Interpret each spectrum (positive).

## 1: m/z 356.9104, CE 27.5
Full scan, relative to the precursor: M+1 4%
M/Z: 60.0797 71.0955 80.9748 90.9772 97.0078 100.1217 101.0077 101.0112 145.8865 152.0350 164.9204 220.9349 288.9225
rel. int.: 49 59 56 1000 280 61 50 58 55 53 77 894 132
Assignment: Likely inorganic or metal-containing ion. A better scan would help confirm this. Estimated probability 0.78. Eluted at 2002 s.

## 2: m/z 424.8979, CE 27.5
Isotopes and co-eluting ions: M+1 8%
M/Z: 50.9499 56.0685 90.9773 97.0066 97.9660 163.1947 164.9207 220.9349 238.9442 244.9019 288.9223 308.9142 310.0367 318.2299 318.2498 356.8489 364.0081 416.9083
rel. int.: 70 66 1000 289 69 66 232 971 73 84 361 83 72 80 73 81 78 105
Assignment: Likely inorganic or metal-containing ion. A better scan would help confirm this. Estimated probability 0.78. Eluted at 2002 s.

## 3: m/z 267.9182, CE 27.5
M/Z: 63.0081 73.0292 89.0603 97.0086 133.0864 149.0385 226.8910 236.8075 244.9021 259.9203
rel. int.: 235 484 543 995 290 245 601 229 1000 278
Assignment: Likely inorganic or metal-containing ion. A better scan would help confirm this. Estimated probability 0.78. The spectrum may be mixed. Eluted at 2002 s.

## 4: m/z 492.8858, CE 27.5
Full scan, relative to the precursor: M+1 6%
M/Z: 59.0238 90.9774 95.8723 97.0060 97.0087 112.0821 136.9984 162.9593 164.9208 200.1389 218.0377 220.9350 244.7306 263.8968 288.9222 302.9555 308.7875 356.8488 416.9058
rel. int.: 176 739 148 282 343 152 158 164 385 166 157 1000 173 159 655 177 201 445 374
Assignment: Likely inorganic or metal-containing ion. Estimated probability 0.80. Eluted at 2002 s.

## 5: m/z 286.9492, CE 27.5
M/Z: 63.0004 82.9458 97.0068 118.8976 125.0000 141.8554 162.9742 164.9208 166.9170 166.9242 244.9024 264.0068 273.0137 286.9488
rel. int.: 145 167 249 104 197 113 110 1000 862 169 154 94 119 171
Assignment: Likely inorganic or metal-containing ion. Estimated probability 0.80. The spectrum may be mixed. Eluted at 2003 s.

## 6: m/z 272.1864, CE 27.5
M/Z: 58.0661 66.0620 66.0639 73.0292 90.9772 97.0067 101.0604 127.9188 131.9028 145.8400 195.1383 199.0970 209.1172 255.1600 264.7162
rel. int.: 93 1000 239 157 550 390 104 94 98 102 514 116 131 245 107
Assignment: Low-mass fragments fit 101.0604 C5H9O2+, 73.0292 C3H5O2+. The spectrum may be mixed. Eluted at 2003 s.

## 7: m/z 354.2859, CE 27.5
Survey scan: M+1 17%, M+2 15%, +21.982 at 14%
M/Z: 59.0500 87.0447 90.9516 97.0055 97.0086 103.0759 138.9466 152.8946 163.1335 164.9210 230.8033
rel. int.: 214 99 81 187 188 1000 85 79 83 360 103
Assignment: Low-mass fragments fit 163.1335 C8H19O3+, 103.0759 C5H11O2+, 87.0447 C4H7O2+. Eluted at 2003 s.

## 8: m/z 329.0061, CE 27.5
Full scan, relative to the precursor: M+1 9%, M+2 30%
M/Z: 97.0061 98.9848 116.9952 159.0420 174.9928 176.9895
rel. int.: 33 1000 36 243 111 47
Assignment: Ion formula probably C9H19Cl3O4P+. The selected precursor is its M+2 isotope peak. Eluted at 2005 s.

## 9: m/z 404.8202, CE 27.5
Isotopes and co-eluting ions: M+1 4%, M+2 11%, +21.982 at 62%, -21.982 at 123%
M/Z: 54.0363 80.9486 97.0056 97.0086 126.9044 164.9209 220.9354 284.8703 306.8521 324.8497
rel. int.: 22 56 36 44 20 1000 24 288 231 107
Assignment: Likely inorganic or metal-containing ion. Estimated probability 0.80. Eluted at 2008 s.

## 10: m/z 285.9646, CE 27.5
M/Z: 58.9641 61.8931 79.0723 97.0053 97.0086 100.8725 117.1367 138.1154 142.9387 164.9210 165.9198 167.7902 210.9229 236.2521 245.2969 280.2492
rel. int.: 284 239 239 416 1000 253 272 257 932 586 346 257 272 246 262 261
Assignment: Likely inorganic or metal-containing ion. A better scan would help confirm this. Estimated probability 0.78. The spectrum may be mixed. Eluted at 2009 s.

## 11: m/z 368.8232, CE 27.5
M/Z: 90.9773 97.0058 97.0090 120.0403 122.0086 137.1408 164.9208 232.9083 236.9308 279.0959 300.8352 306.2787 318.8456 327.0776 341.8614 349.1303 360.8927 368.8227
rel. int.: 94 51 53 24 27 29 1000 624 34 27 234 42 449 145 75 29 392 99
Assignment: Likely inorganic or metal-containing ion. Estimated probability 0.80. The spectrum may be mixed. Eluted at 2011 s.

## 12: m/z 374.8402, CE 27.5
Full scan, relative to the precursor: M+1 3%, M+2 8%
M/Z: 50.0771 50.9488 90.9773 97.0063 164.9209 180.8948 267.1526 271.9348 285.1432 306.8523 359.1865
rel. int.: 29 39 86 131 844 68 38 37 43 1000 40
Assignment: Likely inorganic or metal-containing ion. Estimated probability 0.80. Eluted at 2011 s.

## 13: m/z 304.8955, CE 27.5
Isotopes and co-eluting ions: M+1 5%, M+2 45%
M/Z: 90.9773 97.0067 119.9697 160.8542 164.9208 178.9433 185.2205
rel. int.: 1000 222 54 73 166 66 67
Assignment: Likely inorganic or metal-containing ion. A better scan would help confirm this. Estimated probability 0.78. Eluted at 2014 s.

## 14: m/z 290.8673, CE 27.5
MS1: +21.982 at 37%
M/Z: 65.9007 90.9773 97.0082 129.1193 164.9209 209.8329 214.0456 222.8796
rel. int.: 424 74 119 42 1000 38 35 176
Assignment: Likely inorganic or metal-containing ion. Estimated probability 0.80. Eluted at 2014 s.

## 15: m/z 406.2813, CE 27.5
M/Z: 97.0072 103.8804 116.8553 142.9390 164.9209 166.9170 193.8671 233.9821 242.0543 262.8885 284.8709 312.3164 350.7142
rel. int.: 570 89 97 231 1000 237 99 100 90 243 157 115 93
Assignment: Ion formula probably C20H40NO7+. This spectrum alone may not be enough to confirm it. Some main peaks are unassigned, so the spectrum may be mixed. The spectrum may be mixed. Eluted at 2014 s.

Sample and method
Sample origin: Homo sapiens
Mass spectrometer: Thermo Q Exactive Orbitrap
Study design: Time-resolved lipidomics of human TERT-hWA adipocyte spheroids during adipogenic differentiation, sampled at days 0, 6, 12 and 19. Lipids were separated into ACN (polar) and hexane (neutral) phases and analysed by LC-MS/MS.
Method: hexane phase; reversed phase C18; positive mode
Treatment: adipogenic differentiation cocktail
Time: day 6
Extract: hexane phase
Material: Adipocyte spheroids
Strain: TERT-hWA
Study: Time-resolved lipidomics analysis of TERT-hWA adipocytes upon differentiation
